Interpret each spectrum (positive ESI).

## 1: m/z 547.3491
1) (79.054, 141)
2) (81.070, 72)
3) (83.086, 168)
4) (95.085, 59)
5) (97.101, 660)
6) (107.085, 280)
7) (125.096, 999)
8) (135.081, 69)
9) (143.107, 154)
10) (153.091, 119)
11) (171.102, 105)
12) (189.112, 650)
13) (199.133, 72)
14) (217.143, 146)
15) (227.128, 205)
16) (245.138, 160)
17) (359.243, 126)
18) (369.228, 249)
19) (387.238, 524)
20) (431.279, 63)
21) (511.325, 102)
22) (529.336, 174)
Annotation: Ion C28H51O10+, likely [M+H]+ of C28H50O10; structure open. Observed at 5.0 min.
Peak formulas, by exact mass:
- 79.054: C6H7+
- 81.070: C6H9+
- 83.086: C6H11+
- 95.085: C7H11+
- 97.101: C7H13+
- 107.085: C8H11+
- 125.096: C8H13O+
- 135.081: C9H11O+
- 143.107: C8H15O2+
- 153.091: C9H13O2+
- 171.102: C9H15O3+
- 189.112: C9H17O4+
- 199.133: C11H19O3+
- 217.143: C11H21O4+
- 227.128: C12H19O4+
- 245.138: C12H21O5+
- 359.243: C19H35O6+
- 369.228: C20H33O6+
- 387.238: C20H35O7+
- 431.279: C26H39O5+
- 511.325: C28H47O8+ (2 H2O lost)
- 529.336: C28H49O9+ (H2O lost)

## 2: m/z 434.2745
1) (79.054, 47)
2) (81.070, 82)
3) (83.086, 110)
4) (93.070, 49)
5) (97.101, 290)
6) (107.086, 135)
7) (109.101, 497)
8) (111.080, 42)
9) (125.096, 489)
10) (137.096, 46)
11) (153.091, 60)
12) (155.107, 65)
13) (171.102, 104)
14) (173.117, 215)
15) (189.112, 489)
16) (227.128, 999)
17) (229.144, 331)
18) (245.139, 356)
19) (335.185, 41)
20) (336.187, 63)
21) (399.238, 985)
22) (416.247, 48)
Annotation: Ion C21H40NO8+, likely [M+NH4]+ of C21H36O8; structure open. Observed at 4.7 min.
Peak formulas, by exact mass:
- 79.054: C6H7+
- 81.070: C6H9+
- 83.086: C6H11+
- 93.070: C7H9+
- 97.101: C7H13+
- 107.086: C8H11+
- 109.101: C8H13+
- 111.080: C7H11O+
- 125.096: C8H13O+
- 137.096: C9H13O+
- 153.091: C9H13O2+
- 155.107: C9H15O2+
- 171.102: C9H15O3+
- 173.117: C9H17O3+
- 189.112: C9H17O4+
- 227.128: C12H19O4+
- 229.144: C12H21O4+
- 245.139: C12H21O5+
- 335.185: C19H27O5+ (C2H13NO3 lost)
- 399.238: C21H35O7+ (H2O + NH3 lost)

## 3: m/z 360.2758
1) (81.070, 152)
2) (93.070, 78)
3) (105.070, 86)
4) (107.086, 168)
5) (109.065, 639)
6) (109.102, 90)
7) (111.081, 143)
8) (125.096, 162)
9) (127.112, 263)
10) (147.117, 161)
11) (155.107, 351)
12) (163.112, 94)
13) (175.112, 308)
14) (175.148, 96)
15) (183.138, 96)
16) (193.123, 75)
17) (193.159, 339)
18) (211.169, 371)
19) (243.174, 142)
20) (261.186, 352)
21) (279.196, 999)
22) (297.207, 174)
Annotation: By mass alone: 155.107 C9H15O2+, 147.117 C11H15+, 127.112 C8H15O+, 111.081 C7H11O+, 109.102 C8H13+, 109.065 C7H9O+, 107.086 C8H11+, 105.070 C8H9+, 93.070 C7H9+, 81.070 C6H9+. Formula candidates: C19H38NO5+, score 0.48. Observed at 4.9 min.

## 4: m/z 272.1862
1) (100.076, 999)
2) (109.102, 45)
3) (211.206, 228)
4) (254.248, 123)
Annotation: Best ion formula, uncertain: C14H26NO4+. Observed at 5.0 min.
Peak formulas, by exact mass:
- 100.076: C5H10NO+
- 109.102: C8H13+

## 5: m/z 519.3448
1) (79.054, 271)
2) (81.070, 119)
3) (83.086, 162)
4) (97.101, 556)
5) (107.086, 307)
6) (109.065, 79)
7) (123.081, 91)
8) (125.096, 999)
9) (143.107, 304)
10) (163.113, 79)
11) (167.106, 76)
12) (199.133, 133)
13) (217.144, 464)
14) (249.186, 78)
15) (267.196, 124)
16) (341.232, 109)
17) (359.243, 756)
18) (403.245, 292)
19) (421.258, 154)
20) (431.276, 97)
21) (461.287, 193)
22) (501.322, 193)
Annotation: By mass alone: 143.107 C8H15O2+, 125.096 C8H13O+, 123.081 C8H11O+, 109.065 C7H9O+, 107.086 C8H11+, 97.101 C7H13+, 83.086 C6H11+, 81.070 C6H9+, 79.054 C6H7+. Observed at 4.9 min.

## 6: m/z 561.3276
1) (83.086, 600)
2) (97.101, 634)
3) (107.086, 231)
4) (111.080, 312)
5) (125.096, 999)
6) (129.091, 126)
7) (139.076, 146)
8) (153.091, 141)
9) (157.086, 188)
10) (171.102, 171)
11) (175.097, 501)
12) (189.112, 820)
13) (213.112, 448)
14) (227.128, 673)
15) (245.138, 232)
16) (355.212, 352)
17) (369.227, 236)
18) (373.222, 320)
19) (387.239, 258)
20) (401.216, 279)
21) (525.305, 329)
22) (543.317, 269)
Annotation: Best ion formula, uncertain: C28H49O11+. Observed at 4.9 min.
Peak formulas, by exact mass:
- 83.086: C6H11+
- 97.101: C7H13+
- 107.086: C8H11+
- 111.080: C7H11O+
- 125.096: C8H13O+
- 129.091: C7H13O2+
- 139.076: C8H11O2+
- 153.091: C9H13O2+
- 157.086: C8H13O3+
- 171.102: C9H15O3+
- 175.097: C8H15O4+
- 189.112: C9H17O4+
- 213.112: C11H17O4+
- 227.128: C12H19O4+
- 245.138: C12H21O5+
- 355.212: C19H31O6+
- 369.227: C20H33O6+
- 373.222: C19H33O7+
- 387.239: C20H35O7+
- 401.216: C20H33O8+
- 525.305: C28H45O9+ (2 H2O lost)
- 543.317: C28H47O10+ (H2O lost)

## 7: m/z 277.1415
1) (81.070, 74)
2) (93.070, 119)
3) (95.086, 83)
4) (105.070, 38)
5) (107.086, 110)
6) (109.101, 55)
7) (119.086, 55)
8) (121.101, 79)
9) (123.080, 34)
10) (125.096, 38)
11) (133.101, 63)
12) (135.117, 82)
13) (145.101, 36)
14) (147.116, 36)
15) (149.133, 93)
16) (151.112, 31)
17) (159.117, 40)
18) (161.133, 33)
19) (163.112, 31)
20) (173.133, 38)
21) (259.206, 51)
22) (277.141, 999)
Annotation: Ion C14H22NaO4+, likely [M+Na]+ of C14H22O4; structure open. A better scan would help confirm this. Observed at 5.0 min.
Peak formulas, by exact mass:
- 81.070: C6H9+
- 93.070: C7H9+
- 95.086: C7H11+
- 105.070: C8H9+
- 107.086: C8H11+
- 109.101: C8H13+
- 119.086: C9H11+
- 121.101: C9H13+
- 123.080: C8H11O+
- 125.096: C8H13O+
- 133.101: C10H13+
- 135.117: C10H15+
- 145.101: C11H13+
- 147.116: C11H15+
- 149.133: C11H17+
- 151.112: C10H15O+
- 159.117: C12H15+
- 161.133: C12H17+
- 163.112: C11H15O+
- 173.133: C13H17+
- 277.141: precursor

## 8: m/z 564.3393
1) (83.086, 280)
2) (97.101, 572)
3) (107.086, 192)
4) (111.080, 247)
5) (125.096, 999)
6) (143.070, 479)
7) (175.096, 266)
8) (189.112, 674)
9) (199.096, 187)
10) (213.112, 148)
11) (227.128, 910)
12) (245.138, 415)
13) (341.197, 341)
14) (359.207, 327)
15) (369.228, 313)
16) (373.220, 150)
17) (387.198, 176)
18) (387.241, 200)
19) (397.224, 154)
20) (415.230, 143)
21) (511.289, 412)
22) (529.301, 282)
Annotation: Best ion formula, uncertain: C27H50NO11+. Observed at 4.8 min.
Peak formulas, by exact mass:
- 83.086: C6H11+
- 97.101: C7H13+
- 107.086: C8H11+
- 111.080: C7H11O+
- 125.096: C8H13O+
- 143.070: C7H11O3+
- 175.096: C8H15O4+
- 189.112: C9H17O4+
- 199.096: C10H15O4+
- 213.112: C11H17O4+
- 227.128: C12H19O4+
- 245.138: C12H21O5+
- 341.197: C18H29O6+
- 359.207: C18H31O7+
- 369.228: C20H33O6+
- 511.289: C27H43O9+ (2 H2O + NH3 lost)
- 529.301: C27H45O10+ (H2O + NH3 lost)

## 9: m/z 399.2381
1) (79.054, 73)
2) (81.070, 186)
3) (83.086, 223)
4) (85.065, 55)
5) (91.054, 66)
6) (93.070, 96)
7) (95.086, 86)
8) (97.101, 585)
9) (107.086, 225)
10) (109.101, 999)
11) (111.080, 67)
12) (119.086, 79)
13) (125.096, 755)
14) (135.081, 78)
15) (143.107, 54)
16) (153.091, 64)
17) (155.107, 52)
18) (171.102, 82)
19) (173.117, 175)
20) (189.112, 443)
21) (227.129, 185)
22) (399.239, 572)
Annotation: Ion C21H35O7+, likely [M+H]+ of C21H34O7; structure open. Observed at 4.7 min.
Peak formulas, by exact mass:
- 79.054: C6H7+
- 81.070: C6H9+
- 83.086: C6H11+
- 85.065: C5H9O+
- 91.054: C7H7+
- 93.070: C7H9+
- 95.086: C7H11+
- 97.101: C7H13+
- 107.086: C8H11+
- 109.101: C8H13+
- 111.080: C7H11O+
- 119.086: C9H11+
- 125.096: C8H13O+
- 135.081: C9H11O+
- 143.107: C8H15O2+
- 153.091: C9H13O2+
- 155.107: C9H15O2+
- 171.102: C9H15O3+
- 173.117: C9H17O3+
- 189.112: C9H17O4+
- 227.129: C12H19O4+
- 399.239: precursor

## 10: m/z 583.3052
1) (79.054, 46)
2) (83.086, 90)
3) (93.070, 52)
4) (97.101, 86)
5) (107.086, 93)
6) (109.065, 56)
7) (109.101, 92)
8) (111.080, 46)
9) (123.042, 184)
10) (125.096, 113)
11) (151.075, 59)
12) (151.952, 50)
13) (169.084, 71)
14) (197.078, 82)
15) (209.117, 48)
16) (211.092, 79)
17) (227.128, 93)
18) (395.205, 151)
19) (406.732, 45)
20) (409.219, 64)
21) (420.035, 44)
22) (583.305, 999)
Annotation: By mass alone: 125.096 C8H13O+, 111.080 C7H11O+, 109.101 C8H13+, 107.086 C8H11+, 97.101 C7H13+, 93.070 C7H9+, 83.086 C6H11+, 79.054 C6H7+. Observed at 5.0 min.

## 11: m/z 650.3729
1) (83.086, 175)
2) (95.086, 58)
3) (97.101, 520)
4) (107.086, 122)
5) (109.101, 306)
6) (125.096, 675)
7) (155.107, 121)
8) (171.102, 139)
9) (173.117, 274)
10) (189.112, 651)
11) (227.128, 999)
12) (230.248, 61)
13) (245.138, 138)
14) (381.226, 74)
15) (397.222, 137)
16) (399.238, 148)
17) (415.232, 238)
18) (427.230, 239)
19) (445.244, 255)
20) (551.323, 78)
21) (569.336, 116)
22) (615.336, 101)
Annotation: Best ion formula, uncertain: C31H56NO13+. Observed at 5.0 min.
Peak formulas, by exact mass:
- 83.086: C6H11+
- 95.086: C7H11+
- 97.101: C7H13+
- 107.086: C8H11+
- 109.101: C8H13+
- 125.096: C8H13O+
- 155.107: C9H15O2+
- 171.102: C9H15O3+
- 173.117: C9H17O3+
- 189.112: C9H17O4+
- 227.128: C12H19O4+
- 230.248: C14H32NO+
- 245.138: C12H21O5+
- 381.226: C21H33O6+
- 397.222: C21H33O7+
- 399.238: C21H35O7+
- 415.232: C21H35O8+
- 445.244: C22H37O9+
- 551.323: C30H47O9+ (CH9NO4 lost)
- 615.336: C31H51O12+ (H2O + NH3 lost)

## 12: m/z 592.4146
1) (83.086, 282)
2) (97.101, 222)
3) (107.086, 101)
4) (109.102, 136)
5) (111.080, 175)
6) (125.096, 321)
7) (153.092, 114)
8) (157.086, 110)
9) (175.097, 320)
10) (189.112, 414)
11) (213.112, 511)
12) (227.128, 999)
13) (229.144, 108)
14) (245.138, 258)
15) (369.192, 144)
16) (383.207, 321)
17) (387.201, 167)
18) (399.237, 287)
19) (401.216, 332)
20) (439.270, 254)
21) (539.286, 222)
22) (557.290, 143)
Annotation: By mass alone: 157.086 C8H13O3+, 153.092 C9H13O2+, 125.096 C8H13O+, 111.080 C7H11O+, 109.102 C8H13+, 107.086 C8H11+, 97.101 C7H13+, 83.086 C6H11+. Observed at 4.8 min.

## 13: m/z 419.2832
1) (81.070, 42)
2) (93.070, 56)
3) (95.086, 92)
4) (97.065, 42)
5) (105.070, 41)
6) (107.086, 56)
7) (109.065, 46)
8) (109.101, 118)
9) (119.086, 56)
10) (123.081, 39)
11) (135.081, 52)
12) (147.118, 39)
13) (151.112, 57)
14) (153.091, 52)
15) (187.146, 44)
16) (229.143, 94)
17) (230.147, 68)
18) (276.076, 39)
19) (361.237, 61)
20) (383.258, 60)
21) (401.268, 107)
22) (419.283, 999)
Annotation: Best ion formula, uncertain: C21H40NO7+. What was isolated is the M+1 isotope of that ion. Observed at 5.0 min.

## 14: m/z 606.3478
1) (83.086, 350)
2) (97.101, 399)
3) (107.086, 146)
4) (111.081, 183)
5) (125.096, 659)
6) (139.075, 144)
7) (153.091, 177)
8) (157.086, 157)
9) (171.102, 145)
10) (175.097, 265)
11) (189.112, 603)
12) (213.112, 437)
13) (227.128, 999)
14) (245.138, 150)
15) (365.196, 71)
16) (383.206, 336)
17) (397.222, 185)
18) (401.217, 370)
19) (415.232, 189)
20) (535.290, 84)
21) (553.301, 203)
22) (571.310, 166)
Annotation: Best ion formula, uncertain: C29H52NO12+. Observed at 5.0 min.
Peak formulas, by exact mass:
- 83.086: C6H11+
- 97.101: C7H13+
- 107.086: C8H11+
- 111.081: C7H11O+
- 125.096: C8H13O+
- 139.075: C8H11O2+
- 153.091: C9H13O2+
- 157.086: C8H13O3+
- 171.102: C9H15O3+
- 175.097: C8H15O4+
- 189.112: C9H17O4+
- 213.112: C11H17O4+
- 227.128: C12H19O4+
- 245.138: C12H21O5+
- 383.206: C20H31O7+
- 397.222: C21H33O7+
- 401.217: C20H33O8+
- 415.232: C21H35O8+
- 535.290: C29H43O9+ (H9NO3 lost)
- 553.301: C29H45O10+ (2 H2O + NH3 lost)
- 571.310: C29H47O11+ (H2O + NH3 lost)

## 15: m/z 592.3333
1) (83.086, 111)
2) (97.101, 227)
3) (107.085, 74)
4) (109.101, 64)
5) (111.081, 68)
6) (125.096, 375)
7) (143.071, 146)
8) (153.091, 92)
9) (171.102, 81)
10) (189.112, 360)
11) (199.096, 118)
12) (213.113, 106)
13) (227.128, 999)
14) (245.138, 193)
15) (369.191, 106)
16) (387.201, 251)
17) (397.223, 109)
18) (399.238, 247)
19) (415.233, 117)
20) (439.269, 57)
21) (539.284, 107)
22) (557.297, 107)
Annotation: Best ion formula, uncertain: C28H50NO12+. Observed at 4.9 min.
Peak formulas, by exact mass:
- 83.086: C6H11+
- 97.101: C7H13+
- 107.085: C8H11+
- 109.101: C8H13+
- 111.081: C7H11O+
- 125.096: C8H13O+
- 143.071: C7H11O3+
- 153.091: C9H13O2+
- 171.102: C9H15O3+
- 189.112: C9H17O4+
- 199.096: C10H15O4+
- 213.113: C11H17O4+
- 227.128: C12H19O4+
- 245.138: C12H21O5+
- 369.191: C19H29O7+
- 387.201: C19H31O8+
- 397.223: C21H33O7+
- 399.238: C21H35O7+
- 415.233: C21H35O8+
- 439.269: C24H39O7+
- 539.284: C28H43O10+ (2 H2O + NH3 lost)
- 557.297: C28H45O11+ (H2O + NH3 lost)

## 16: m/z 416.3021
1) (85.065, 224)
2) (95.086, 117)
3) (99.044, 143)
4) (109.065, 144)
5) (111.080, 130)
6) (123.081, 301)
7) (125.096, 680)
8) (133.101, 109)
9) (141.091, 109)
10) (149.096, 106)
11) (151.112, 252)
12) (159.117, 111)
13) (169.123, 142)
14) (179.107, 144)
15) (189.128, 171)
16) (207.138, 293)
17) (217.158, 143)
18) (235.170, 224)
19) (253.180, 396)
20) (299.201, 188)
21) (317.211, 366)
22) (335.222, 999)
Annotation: By mass alone: 169.123 C10H17O2+, 159.117 C12H15+, 151.112 C10H15O+, 149.096 C10H13O+, 133.101 C10H13+, 125.096 C8H13O+, 123.081 C8H11O+, 111.080 C7H11O+, 109.065 C7H9O+, 99.044 C5H7O2+, 95.086 C7H11+, 85.065 C5H9O+. Formula candidates: C22H42NO6+, score 0.31. Observed at 4.8 min.

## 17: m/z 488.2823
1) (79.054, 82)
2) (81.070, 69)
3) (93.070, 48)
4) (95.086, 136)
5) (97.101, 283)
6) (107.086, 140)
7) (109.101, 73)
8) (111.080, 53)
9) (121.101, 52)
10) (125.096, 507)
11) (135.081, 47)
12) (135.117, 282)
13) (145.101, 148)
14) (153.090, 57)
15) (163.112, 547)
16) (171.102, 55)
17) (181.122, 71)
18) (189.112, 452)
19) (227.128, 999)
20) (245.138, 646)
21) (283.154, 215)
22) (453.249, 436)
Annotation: By mass alone: 171.102 C9H15O3+, 163.112 C11H15O+, 145.101 C11H13+, 135.117 C10H15+, 125.096 C8H13O+, 121.101 C9H13+, 109.101 C8H13+, 107.086 C8H11+, 97.101 C7H13+, 95.086 C7H11+, 81.070 C6H9+, 79.054 C6H7+. Observed at 4.7 min.

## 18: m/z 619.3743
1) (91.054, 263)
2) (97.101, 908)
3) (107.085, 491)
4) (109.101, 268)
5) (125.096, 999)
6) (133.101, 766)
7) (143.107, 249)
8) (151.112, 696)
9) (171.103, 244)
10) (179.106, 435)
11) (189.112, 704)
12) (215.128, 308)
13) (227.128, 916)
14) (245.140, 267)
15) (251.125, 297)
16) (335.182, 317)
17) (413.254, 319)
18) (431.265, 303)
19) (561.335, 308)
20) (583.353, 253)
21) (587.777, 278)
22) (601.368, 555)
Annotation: Tentatively CCCCCCCCCCCCOCCOCCOCCOCCOCCOCCOCCOCCOS(=O)(=O)O or a related isomer (C28H58O12S, [M+H]+). A better scan would help confirm this. Observed at 4.9 min.
Peak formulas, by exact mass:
- 91.054: C7H7+
- 97.101: C7H13+
- 107.085: C8H11+
- 109.101: C8H13+
- 125.096: C8H13O+
- 133.101: C10H13+
- 143.107: C8H15O2+
- 151.112: C10H15O+
- 171.103: C9H15O3+
- 179.106: C11H15O2+
- 189.112: C9H17O4+
- 215.128: C11H19O4+
- 227.128: C12H19O4+
- 335.182: C23H27S+
- 583.353: C28H55O10S+ (2 H2O lost)
Structure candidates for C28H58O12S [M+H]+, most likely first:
- CCCCCCCCCCCCOCCOCCOCCOCCOCCOCCOCCOCCOS(=O)(=O)O 52%
- something else 48%

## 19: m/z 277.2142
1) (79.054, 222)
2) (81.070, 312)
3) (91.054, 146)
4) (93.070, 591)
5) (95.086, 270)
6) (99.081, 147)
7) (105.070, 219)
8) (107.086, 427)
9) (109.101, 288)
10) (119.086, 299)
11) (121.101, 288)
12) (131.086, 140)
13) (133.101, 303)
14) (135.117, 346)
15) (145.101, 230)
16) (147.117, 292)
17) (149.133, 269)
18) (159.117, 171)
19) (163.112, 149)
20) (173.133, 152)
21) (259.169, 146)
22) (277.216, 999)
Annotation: By mass alone: 145.101 C11H13+, 135.117 C10H15+, 109.101 C8H13+, 107.086 C8H11+, 99.081 C6H11O+, 95.086 C7H11+, 81.070 C6H9+. Observed at 5.0 min.

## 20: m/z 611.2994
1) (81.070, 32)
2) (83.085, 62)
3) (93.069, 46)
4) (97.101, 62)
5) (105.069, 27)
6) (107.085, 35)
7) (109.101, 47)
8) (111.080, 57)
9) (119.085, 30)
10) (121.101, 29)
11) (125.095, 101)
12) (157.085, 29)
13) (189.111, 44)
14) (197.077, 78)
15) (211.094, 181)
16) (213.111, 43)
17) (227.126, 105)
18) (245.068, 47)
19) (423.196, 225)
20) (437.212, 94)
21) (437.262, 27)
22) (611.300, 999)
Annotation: By mass alone: 121.101 C9H13+, 109.101 C8H13+, 107.085 C8H11+, 105.069 C8H9+, 97.101 C7H13+, 93.069 C7H9+, 83.085 C6H11+, 81.070 C6H9+. Observed at 5.0 min.

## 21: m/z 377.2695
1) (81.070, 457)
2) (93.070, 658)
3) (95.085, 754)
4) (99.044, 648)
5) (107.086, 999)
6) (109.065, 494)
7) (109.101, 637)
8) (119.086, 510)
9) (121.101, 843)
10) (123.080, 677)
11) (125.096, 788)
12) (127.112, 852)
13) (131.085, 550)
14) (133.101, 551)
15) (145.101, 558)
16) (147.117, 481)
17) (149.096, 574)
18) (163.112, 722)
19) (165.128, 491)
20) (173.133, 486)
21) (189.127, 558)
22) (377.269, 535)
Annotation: Best ion formula, uncertain: C23H37O4+. A better scan would help confirm this. Observed at 4.8 min.
Peak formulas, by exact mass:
- 81.070: C6H9+
- 93.070: C7H9+
- 95.085: C7H11+
- 99.044: C5H7O2+
- 107.086: C8H11+
- 109.065: C7H9O+
- 109.101: C8H13+
- 119.086: C9H11+
- 121.101: C9H13+
- 123.080: C8H11O+
- 125.096: C8H13O+
- 127.112: C8H15O+
- 131.085: C10H11+
- 133.101: C10H13+
- 145.101: C11H13+
- 147.117: C11H15+
- 149.096: C10H13O+
- 163.112: C11H15O+
- 165.128: C11H17O+
- 173.133: C13H17+
- 189.127: C13H17O+
- 377.269: precursor

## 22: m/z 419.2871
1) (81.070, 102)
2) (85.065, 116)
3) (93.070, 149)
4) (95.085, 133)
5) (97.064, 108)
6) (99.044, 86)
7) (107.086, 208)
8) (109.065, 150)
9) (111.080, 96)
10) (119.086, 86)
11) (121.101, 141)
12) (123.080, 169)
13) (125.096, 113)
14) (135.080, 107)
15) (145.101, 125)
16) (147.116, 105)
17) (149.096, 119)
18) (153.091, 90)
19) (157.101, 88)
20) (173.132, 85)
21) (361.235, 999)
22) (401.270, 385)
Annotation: By mass alone: 173.132 C13H17+, 157.101 C12H13+, 149.096 C10H13O+, 147.116 C11H15+, 145.101 C11H13+, 125.096 C8H13O+, 123.080 C8H11O+, 121.101 C9H13+, 119.086 C9H11+, 111.080 C7H11O+, 109.065 C7H9O+, 107.086 C8H11+, 99.044 C5H7O2+, 95.085 C7H11+, 93.070 C7H9+, 85.065 C5H9O+, 81.070 C6H9+. Observed at 4.7 min.

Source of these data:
Study organism: Homo sapiens
Instrument: Q Exactive
Preparation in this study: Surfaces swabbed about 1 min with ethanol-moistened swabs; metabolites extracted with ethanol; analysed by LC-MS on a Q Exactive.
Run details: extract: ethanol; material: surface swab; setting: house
Study: Homechem LCMS data
MassIVE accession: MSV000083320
